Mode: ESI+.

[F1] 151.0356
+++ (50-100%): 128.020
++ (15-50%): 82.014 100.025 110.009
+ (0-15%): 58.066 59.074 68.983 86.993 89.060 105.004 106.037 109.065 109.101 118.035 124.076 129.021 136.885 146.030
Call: Likely magnesium adduct ion: MgC5H7N2O2+. Retention 328 s.

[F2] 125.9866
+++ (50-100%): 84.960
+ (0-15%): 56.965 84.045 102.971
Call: Likely calcium adduct ion: CaC3H4NO2+. Retention 333 s.

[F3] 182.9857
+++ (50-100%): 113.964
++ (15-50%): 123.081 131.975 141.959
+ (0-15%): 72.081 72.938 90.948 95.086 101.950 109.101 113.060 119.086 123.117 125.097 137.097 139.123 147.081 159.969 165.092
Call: Reads as inorganic or metal-containing ion. Retention 336 s.

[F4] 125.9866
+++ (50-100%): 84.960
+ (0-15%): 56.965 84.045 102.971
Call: Likely calcium adduct ion: CaC3H4NO2+. Retention 343 s.

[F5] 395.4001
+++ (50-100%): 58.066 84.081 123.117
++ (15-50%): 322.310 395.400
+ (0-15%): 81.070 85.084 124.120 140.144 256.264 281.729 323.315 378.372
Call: Likely N-(2,2,6,6-tetramethylpiperidin-4-yl)hexadecanamide, CCCCCCCCCCCCCCCC(=O)NC1CC(C)(C)NC(C)(C)C1 or a close isomer (C25H50N2O, [M+H]+). Likely class: Fatty Acyls. Retention 349 s.
Chance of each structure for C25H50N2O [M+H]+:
  N-(2,2,6,6-tetramethylpiperidin-4-yl)hexadecanamide, CCCCCCCCCCCCCCCC(=O)NC1CC(C)(C)NC(C)(C)C1, p=0.71
  other, p=0.29
Assigned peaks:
  395.400: C25H51N2O+ (precursor)
  256.264: C16H34NO+
  123.117: C9H15+
  84.081: C5H10N+
  58.066: C3H8N+

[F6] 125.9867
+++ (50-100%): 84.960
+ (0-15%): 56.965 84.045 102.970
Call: Likely calcium adduct ion: CaC3H4NO2+. Retention 359 s.

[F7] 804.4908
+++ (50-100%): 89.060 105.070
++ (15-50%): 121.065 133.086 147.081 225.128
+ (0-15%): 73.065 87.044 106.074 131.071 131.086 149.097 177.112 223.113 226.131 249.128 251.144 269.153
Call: C44H70NO12+; most likely C44H66O12 as [M+NH4]+. No structure assigned. Retention 361 s.
Assigned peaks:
  225.128: C16H17O+
  149.097: C10H13O+
  147.081: C10H11O+
  131.086: C10H11+
  121.065: C8H9O+
  105.070: C8H9+
  87.044: C4H7O2+

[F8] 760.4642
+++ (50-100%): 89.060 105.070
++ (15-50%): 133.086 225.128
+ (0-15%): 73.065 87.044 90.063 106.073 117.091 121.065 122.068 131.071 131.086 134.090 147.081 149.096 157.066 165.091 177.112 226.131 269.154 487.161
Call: By mass alone: 133.086 C6H13O3+, 131.086 C10H11+, 121.065 C8H9O+, 105.070 C8H9+, 89.060 C4H9O2+, 87.044 C4H7O2+. Possible markers: 133.086 (polyethylene glycol unit), 89.060 (polyethylene glycol unit). No formula scored well. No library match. Retention 362 s.

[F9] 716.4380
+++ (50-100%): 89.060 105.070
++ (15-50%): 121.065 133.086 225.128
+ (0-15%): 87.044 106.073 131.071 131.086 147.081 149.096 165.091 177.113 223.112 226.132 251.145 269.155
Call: Best ion formula, uncertain: C40H62NO10+. Retention 363 s.
Assigned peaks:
  269.155: C18H21O2+
  225.128: C16H17O+
  165.091: C10H13O2+
  147.081: C10H11O+
  131.086: C10H11+
  121.065: C8H9O+
  105.070: C8H9+
  87.044: C4H7O2+

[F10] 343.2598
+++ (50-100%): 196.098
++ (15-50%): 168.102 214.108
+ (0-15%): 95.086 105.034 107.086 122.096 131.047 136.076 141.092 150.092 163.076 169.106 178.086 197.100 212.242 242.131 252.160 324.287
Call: C18H35N2O4+; most likely C18H31NO4 as [M+NH4]+. No structure assigned. Much of the strong signal is not assigned to this ion. Retention 365 s.

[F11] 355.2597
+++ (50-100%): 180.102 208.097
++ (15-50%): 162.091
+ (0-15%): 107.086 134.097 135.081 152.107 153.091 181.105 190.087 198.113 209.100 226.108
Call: C19H35N2O4+; most likely C19H31NO4 as [M+NH4]+. No structure assigned. Retention 375 s.
Assigned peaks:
  226.108: C11H16NO4+
  180.102: C10H14NO2+
  162.091: C10H12NO+
  153.091: C9H13O2+
  152.107: C9H14NO+
  135.081: C9H11O+
  134.097: C9H12N+

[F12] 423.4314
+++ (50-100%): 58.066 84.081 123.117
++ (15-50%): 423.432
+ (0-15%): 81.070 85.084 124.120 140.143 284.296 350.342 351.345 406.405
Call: Likely N-(2,2,6,6-tetramethylpiperidin-4-yl)octadecanamide, CCCCCCCCCCCCCCCCCC(=O)NC1CC(C)(C)NC(C)(C)C1 or a close isomer (C27H54N2O, [M+H]+). Likely class: Fatty Acyls. Retention 378 s.
Chance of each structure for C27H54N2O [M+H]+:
  N-(2,2,6,6-tetramethylpiperidin-4-yl)octadecanamide, CCCCCCCCCCCCCCCCCC(=O)NC1CC(C)(C)NC(C)(C)C1, p=0.77
  other, p=0.23
Assigned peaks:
  423.432: C27H55N2O+ (precursor)
  406.405: C27H52NO+ (NH3 lost)
  284.296: C18H38NO+
  123.117: C9H15+
  84.081: C5H10N+
  81.070: C6H9+
  58.066: C3H8N+

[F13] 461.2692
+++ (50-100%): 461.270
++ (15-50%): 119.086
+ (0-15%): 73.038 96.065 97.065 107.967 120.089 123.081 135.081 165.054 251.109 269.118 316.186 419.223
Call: Precursor loses C3H6 to 419.223. By mass alone: 135.081 C9H11O+, 119.086 C9H11+, 97.065 C6H9O+. No formula scored well. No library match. Retention 379 s.

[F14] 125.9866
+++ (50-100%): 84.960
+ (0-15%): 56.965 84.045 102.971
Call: Likely calcium adduct ion: CaC3H4NO2+. Retention 382 s.

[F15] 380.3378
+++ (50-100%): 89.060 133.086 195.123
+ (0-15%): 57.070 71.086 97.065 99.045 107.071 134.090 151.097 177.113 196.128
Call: [M+NH4]+ of C20H42O5; a weak lead is 3,6,9,12-Tetraoxatetracosan-1-ol, CCCCCCCCCCCCOCCOCCOCCOCCO or something close to it. Retention 383 s.
Chance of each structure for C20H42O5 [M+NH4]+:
  3,6,9,12-Tetraoxatetracosan-1-ol, CCCCCCCCCCCCOCCOCCOCCOCCO, p=0.69
  2-[2-[2-(2-dodecan-2-yloxyethoxy)ethoxy]ethoxy]ethanol, CCCCCCCCCCC(C)OCCOCCOCCOCCO, p=0.09
  2-[2-[2-(2-dodecan-3-yloxyethoxy)ethoxy]ethoxy]ethanol, CCCCCCCCCC(CC)OCCOCCOCCOCCO, p=0.06
  other, p=0.16
Assigned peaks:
  195.123: C8H19O5+
  151.097: C6H15O4+
  107.071: C4H11O3+

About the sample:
Species: Homo sapiens
MS platform: Q Exactive
Preparation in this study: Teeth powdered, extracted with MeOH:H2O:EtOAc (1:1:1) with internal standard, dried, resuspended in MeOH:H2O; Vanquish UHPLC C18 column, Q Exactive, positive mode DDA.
Sample: treatment: peroxymonosulfate bleaching; material: tooth crown (enamel and dentin); method: C18 LC-MS/MS positive mode DDA, Q Exactive
Data set: phase 3 300 human teeth samples
Keywords: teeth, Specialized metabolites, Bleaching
